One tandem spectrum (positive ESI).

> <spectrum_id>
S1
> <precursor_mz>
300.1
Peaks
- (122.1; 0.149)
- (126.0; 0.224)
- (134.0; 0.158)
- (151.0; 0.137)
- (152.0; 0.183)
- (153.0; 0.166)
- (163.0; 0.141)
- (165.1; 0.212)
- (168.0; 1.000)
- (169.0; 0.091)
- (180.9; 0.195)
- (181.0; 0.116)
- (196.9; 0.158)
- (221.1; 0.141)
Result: [M+H]+ of C10H13N5O4S; best candidate, uncertain: Thioguanosine, Nc1nc(S)c2ncn(C3OC(CO)C(O)C3O)c2n1. RT = 0.7 min.
Ranked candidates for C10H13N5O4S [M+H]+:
0.56 Thioguanosine, Nc1nc(S)c2ncn(C3OC(CO)C(O)C3O)c2n1
0.44 something else

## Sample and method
MS platform: maXis
Preparation in this study: Stock compounds (10 mM DMSO) pooled per row into methanol, diluted to 10 µM; Kinetex C18 column, 7 min water-acetonitrile gradient with 0.1% formic acid; Bruker maXis qTOF, positive ESI, data-dependent MS/MS.
Study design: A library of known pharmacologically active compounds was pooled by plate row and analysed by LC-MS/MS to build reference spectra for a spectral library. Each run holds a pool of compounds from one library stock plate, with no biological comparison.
Run type: standard
Extract: methanol
Dose: 10 µM
Dataset: NIH Pharmacologically Active Library
